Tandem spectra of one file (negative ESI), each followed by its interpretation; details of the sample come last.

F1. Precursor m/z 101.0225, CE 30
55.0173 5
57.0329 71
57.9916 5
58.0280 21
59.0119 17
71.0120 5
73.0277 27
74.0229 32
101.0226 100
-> Neutral losses: CO to 73.0277, C2H2O to 59.0119, CO2 to 57.0329. RT = 8.2 min

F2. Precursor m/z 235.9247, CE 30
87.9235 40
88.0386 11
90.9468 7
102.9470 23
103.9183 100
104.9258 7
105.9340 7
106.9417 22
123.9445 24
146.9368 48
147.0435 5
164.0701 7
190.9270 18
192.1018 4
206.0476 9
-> Reads as inorganic or metal-containing ion. Confidence 0.80. RT = 8.2 min

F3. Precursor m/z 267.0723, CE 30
135.0294 100 C4H7O5-
267.0723 75 C10H11N4O5- (precursor)
-> [M-H]- of C10H12N4O5, probably Inosine, O=c1nc[nH]c2c1ncn2C1OC(CO)C(O)C1O. Confidence 0.74. RT = 8.2 min.
Structure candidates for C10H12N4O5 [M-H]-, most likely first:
  Inosine, O=c1nc[nH]c2c1ncn2C1OC(CO)C(O)C1O, p=74%
  Allopurinol riboside, OCC1OC(n2ncc3c(O)ncnc32)C(O)C1O, p=8%
  2-(hydroxymethyl)-5-(7H-purin-6-yloxy)oxolane-3,4-diol, OCC1OC(Oc2ncnc3nc[nH]c23)C(O)C1O, p=3%
  something else, p=15%

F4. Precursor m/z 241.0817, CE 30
57.0329 7
59.0121 10
71.0120 41
73.0277 17
78.9573 11
82.0279 64
84.0436 23
85.0276 5
97.0390 6
99.0433 24
112.0386 13
112.0746 7
114.0542 54
126.0906 11
127.0494 4
136.0749 13
152.0701 6 C8H10NO2- (C2H3NO3 lost)
154.0856 29 C8H12NO2- (C2HNO3 lost)
156.0648 10 C7H10NO3- (C3H3NO2 lost)
174.0212 6
179.0808 9 C9H11N2O2- (CH2O3 lost)
180.0649 74 C9H10NO3- (CH3NO2 lost)
197.0916 72 C9H13N2O3- (CO2 lost)
197.1289 8
198.0759 29 C9H12NO4- (HNCO lost)
198.0947 6
224.0550 100 C10H10NO5- (NH3 lost)
241.0820 52 C10H13N2O5- (precursor)
-> [M-H]- of C10H14N2O5; best candidate, uncertain: Thymidine, Cc1cn(C2CC(O)C(CO)O2)c(=O)[nH]c1=O. A better scan would help confirm this. Confidence 0.50. RT = 8.2 min.
Structure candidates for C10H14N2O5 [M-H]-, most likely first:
  Thymidine, Cc1cn(C2CC(O)C(CO)O2)c(=O)[nH]c1=O, p=50%
  CC=C1C(=O)NC(=O)N1C1CC(O)C(CO)O1, p=17%
  Cc1cn(C2CC(O)(CO)CO2)c(=O)[nH]c1=O, p=5%
  Cc1cn(C2OCC(O)C2CO)c(=O)nc1O, p=3%
  something else, p=25%

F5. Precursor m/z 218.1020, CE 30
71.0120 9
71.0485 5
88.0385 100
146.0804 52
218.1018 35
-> The ion is C9H16NO5-. RT = 8.2 min

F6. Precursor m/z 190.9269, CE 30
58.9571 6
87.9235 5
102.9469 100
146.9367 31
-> Reads as inorganic or metal-containing ion. Confidence 0.80. RT = 8.2 min

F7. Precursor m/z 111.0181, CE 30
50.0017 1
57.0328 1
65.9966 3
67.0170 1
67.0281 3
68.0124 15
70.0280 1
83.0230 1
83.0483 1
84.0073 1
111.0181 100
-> Neutral losses: HNCO to 68.0124, CO2 to 67.0281, CH3NO to 65.9966. RT = 8.2 min

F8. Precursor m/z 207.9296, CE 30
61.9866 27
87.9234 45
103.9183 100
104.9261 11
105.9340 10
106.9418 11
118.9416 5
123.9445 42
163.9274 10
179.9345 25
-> Reads as inorganic or metal-containing ion. Confidence 0.80. RT = 8.2 min

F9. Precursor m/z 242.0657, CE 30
57.0320 5
78.9563 4
83.0483 4
99.0433 18
110.0229 7
112.0746 5
126.0908 7 C7H12NO-
130.0855 5
136.0749 5
154.0856 9 C8H12NO2- (C2O4 lost)
156.0647 11 C7H10NO3- (C3H2O3 lost)
180.0649 65 C9H10NO3- (CH2O3 lost)
181.0678 4
198.0757 26 C9H12NO4- (CO2 lost)
199.1800 6
224.0549 100 C10H10NO5- (H2O lost)
225.0581 7
242.0658 49 C10H12NO6- (precursor)
-> Ion C10H12NO6-, likely [M-H]- of C10H13NO6; structure open. Confidence 0.84. RT = 8.2 min.
Structure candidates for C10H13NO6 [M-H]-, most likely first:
  2-(3-methyl-2,5-dioxopyrrolidin-1-yl)pentanedioic acid, CC1CC(=O)N(C(CCC(=O)O)C(=O)O)C1=O, p=12%
  O=C(O)CCCC(C(=O)O)n1c(O)ccc1O (in silico), p=11%
  2-(2,4-dioxopyrrolidin-1-yl)hexanedioic acid, O=C(O)CCCC(C(=O)O)N1CC(=O)CC1=O, p=10%
  something else, p=67%

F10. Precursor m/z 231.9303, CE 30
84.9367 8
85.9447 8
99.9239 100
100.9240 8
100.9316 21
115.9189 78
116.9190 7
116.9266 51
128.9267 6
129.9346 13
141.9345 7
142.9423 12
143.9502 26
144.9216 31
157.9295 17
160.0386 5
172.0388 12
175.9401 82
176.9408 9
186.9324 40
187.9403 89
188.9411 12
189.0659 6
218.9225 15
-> Reads as inorganic or metal-containing ion. Confidence 0.80. RT = 8.2 min

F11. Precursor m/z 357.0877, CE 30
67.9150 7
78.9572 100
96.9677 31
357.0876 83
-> The ion is C11H22N2O7PS-. A better scan would help confirm this. Much of the strong signal is not assigned to this ion. RT = 8.2 min

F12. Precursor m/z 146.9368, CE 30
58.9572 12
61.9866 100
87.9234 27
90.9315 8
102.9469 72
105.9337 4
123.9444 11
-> Reads as inorganic or metal-containing ion. Confidence 0.80. RT = 8.2 min

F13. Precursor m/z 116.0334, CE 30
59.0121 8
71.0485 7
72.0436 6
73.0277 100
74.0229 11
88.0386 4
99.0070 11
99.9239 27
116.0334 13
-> Neutral losses: NH3 to 99.0070, C2H2O to 74.0229, HNCO to 73.0277. RT = 8.2 min

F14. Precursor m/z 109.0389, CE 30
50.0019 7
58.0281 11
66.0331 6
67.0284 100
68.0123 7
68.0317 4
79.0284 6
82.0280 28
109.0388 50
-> Neutral losses: HCN to 82.0280, C2H2O to 67.0284. RT = 8.3 min

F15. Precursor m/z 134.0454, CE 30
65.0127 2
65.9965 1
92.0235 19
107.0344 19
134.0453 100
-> Ion formula probably C4H8NO4-. May be an in-source fragment. RT = 8.3 min

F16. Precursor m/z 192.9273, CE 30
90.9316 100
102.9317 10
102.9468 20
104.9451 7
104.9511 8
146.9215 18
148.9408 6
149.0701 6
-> Reads as inorganic or metal-containing ion. Confidence 0.80. RT = 8.3 min

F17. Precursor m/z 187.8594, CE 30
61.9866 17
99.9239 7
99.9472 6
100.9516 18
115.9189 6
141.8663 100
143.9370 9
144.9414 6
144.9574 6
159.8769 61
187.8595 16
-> Reads as inorganic or metal-containing ion. Confidence 0.80. The spectrum may be mixed. RT = 8.3 min

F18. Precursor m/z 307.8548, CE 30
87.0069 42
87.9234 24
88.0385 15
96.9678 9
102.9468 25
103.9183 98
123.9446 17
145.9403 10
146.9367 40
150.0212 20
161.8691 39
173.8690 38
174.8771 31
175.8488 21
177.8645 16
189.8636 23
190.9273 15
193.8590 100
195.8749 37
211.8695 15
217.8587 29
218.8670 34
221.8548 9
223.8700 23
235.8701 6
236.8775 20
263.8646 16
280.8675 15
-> Reads as inorganic or metal-containing ion. Confidence 0.80. RT = 8.3 min

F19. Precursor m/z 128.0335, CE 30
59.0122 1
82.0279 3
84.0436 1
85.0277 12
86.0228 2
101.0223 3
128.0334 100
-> Neutral losses: HCN to 101.0223, C2H2O to 86.0228, HNCO to 85.0277, CH2O2 to 82.0279. RT = 8.3 min

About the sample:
Source: Homo sapiens
Time: 72 h pyruvate deprivation
Material: colorectal cancer cells
Treatment: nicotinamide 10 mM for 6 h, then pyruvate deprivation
Method: negative mode, HSS T3 reversed phase
Strain: RKO
Genotype: SIRT3 knockdown (shSIRT3)
Title: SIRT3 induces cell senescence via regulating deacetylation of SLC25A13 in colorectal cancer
